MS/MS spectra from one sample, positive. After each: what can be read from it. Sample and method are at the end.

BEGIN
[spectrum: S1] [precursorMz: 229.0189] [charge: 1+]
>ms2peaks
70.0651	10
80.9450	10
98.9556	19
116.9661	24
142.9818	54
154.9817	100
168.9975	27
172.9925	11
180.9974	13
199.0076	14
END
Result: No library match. No confident formula. Precursor loses CH2O to 199.0076, C2H4O2 to 168.9975. Retention time: 87 s.

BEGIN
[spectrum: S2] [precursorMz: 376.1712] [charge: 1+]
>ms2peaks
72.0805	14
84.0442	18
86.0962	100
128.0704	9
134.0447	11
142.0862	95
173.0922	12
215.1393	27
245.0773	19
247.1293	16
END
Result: Tentative composition C15H26N3O8+. (p = 0.64). Retention time: 84 s.
Possible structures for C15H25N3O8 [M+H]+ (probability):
CC(C)CC(NC(=O)CCC(N)C(=O)O)C(=O)NC(CC(=O)O)C(=O)O (0.18)
Leu-Glu-Asp, CC(C)CC(N)C(=O)NC(CCC(=O)O)C(=O)NC(CC(=O)O)C(=O)O (0.08)
Ile-Glu-Asp, CCC(C)C(N)C(=O)NC(CCC(=O)O)C(=O)NC(CC(=O)O)C(=O)O (0.07)
Glu-Leu-Asp, CC(C)CC(NC(=O)C(N)CCC(=O)O)C(=O)NC(CC(=O)O)C(=O)O (0.07)
Ile-Asp-Glu, CCC(C)C(N)C(=O)NC(CC(=O)O)C(=O)NC(CCC(=O)O)C(=O)O (0.06)
other (0.54)
Peak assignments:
72.0805 = C4H10N+
84.0442 = C4H6NO+
86.0962 = C5H12N+
128.0704 = C6H10NO2+
134.0447 = C4H8NO4+
142.0862 = C7H12NO2+
173.0922 = C7H13N2O3+
215.1393 = C10H19N2O3+
245.0773 = C9H13N2O6+
247.1293 = C10H19N2O5+

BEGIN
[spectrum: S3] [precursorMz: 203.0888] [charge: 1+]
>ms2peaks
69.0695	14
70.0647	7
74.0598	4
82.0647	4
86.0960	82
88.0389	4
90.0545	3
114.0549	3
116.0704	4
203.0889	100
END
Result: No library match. No confident formula. By mass alone: 70.0647 C4H8N+. Retention time: 79 s.

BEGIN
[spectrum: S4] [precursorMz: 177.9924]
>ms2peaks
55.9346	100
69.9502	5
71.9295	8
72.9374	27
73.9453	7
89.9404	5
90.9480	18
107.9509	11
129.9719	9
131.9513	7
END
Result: Likely inorganic or metal-containing ion. (p = 0.80). Retention time: 81 s.

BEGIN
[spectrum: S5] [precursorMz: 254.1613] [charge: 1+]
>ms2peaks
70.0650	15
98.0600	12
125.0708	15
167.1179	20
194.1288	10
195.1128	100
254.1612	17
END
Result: [M+H]+ of C11H19N5O2; a weak lead is Verpacamide A, NC(N)=NCCCC1NC(=O)C2CCCN2C1=O or something close to it. Likely class: Carboxylic acids and derivatives. (p = 0.60). Retention time: 78 s.
Possible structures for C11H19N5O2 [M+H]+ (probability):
Verpacamide A, NC(N)=NCCCC1NC(=O)C2CCCN2C1=O (0.60)
other (0.40)
Peak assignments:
70.0650 = C4H8N+
98.0600 = C5H8NO+
125.0708 = C6H9N2O+
167.1179 = C9H15N2O+ (C2H5N3O lost)
194.1288 = C10H16N3O+ (CH4N2O lost)
195.1128 = C10H15N2O2+ (CH5N3 lost)
254.1612 = C11H20N5O2+ precursor

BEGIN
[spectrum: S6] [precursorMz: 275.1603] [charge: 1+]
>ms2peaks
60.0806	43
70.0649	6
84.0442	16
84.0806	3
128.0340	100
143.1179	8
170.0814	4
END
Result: Tentative composition C12H23N2O5+. (p = 0.81). Retention time: 82 s.
Peak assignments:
60.0806 = C3H10N+
70.0649 = C4H8N+
84.0442 = C4H6NO+
128.0340 = C5H6NO3+
143.1179 = C7H15N2O+
170.0814 = C8H12NO3+

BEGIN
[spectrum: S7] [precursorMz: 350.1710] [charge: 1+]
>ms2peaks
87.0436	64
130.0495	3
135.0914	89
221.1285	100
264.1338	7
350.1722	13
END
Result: Tentative composition C17H24N3O5+. Another ion of the same compound would help confirm this. (p = 0.61). Retention time: 83 s.
Peak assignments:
87.0436 = C4H7O2+
135.0914 = C8H11N2+
221.1285 = C12H17N2O2+
264.1338 = C13H18N3O3+ (C4H6O2 lost)
350.1722 = C17H24N3O5+ precursor

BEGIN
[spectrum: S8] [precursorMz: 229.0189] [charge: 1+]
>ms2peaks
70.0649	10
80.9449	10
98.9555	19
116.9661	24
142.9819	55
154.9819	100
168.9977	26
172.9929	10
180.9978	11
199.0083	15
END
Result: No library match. No confident formula. Precursor loses CH2O to 199.0083, C2H4O2 to 168.9977. Retention time: 82 s.

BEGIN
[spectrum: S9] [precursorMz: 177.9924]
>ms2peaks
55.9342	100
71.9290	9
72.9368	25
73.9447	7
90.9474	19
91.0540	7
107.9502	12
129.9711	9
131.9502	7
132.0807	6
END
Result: Likely inorganic or metal-containing ion. (p = 0.80). Retention time: 89 s.

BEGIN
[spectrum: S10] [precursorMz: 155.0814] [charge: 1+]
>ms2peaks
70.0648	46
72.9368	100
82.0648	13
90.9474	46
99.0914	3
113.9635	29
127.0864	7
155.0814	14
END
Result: Ion formula C7H11N2O2+; adduct and structure open. Much of the strong signal is not assigned to this ion. Retention time: 88 s.

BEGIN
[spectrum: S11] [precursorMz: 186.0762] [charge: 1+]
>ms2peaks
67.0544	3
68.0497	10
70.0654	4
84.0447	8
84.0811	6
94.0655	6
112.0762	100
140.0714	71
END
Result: Ion C8H12NO4+, likely [M+H]+ of C8H11NO4; structure open. (p = 0.88). Retention time: 78 s.
Possible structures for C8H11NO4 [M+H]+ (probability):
CC(=O)CN1C(=O)CCC1C(=O)O (in silico) (0.09)
1-(2-oxopropanoyl)pyrrolidine-2-carboxylic acid, CC(=O)C(=O)N1CCCC1C(=O)O (0.05)
other (0.86)
Peak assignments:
68.0497 = C4H6N+
84.0447 = C4H6NO+
84.0811 = C5H10N+
94.0655 = C6H8N+ (C2H4O4 lost)
112.0762 = C6H10NO+ (C2H2O3 lost)

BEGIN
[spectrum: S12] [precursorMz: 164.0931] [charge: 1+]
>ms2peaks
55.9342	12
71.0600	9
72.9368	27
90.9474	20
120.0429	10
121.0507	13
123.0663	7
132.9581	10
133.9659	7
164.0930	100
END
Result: [M+H]+ of C7H9N5; best candidate, uncertain: 6-dimethylaminopurine, CN(C)c1ncnc2nc[nH]c12. Retention time: 82 s.

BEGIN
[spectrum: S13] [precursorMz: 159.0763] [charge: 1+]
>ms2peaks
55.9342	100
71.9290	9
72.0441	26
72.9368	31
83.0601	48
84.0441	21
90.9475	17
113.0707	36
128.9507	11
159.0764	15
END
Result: Tentative composition C6H11N2O3+. Much of the strong signal is not assigned to this ion. Retention time: 86 s.

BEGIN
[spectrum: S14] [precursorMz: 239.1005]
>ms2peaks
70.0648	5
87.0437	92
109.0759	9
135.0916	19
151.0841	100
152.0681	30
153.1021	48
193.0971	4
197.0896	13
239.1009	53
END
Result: [M+Na]+ of C9H16N2O4, probably 2,5-Bis(acetylamino)pentanoic acid, CC(=O)NCCCC(NC(C)=O)C(=O)O. Likely class: Carboxylic acids and derivatives. (p = 0.71). Retention time: 77 s.
Possible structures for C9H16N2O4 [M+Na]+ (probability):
2,5-Bis(acetylamino)pentanoic acid, CC(=O)NCCCC(NC(C)=O)C(=O)O (0.71)
other (0.29)
Peak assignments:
70.0648 = C4H8N+
87.0437 = C4H7O2+
109.0759 = C6H9N2+
135.0916 = C8H11N2+
151.0841 = C6H12N2NaO+ (C3H4O3 lost)
152.0681 = C6H11NNaO2+ (C3H5NO2 lost)
153.1021 = C8H13N2O+ (CH3NaO3 lost)
197.0896 = C7H14N2NaO3+ (C2H2O lost)
239.1009 = C9H16N2NaO4+ precursor

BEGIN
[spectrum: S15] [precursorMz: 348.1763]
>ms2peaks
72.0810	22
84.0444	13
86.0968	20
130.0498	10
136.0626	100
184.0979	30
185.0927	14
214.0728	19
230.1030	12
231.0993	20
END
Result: Tentative composition C14H26N3O7+. This spectrum alone may not be enough to confirm it. (p = 0.55). Retention time: 86 s.
Peak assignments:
72.0810 = C4H10N+
84.0444 = C4H6NO+
86.0968 = C5H12N+
130.0498 = C5H8NO3+
136.0626 = C7H8N2O+•
185.0927 = C8H13N2O3+
214.0728 = C12H10N2O2+•
230.1030 = C10H16NO5+
231.0993 = C12H13N3O2+•

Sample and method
Source: Amycolatopsis japonicum
Acquired on: Orbitrap ID-X
Preparation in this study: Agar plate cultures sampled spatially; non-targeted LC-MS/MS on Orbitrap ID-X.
Genotype: EDDS gene deletion mutant
Setting: agar plate
Project: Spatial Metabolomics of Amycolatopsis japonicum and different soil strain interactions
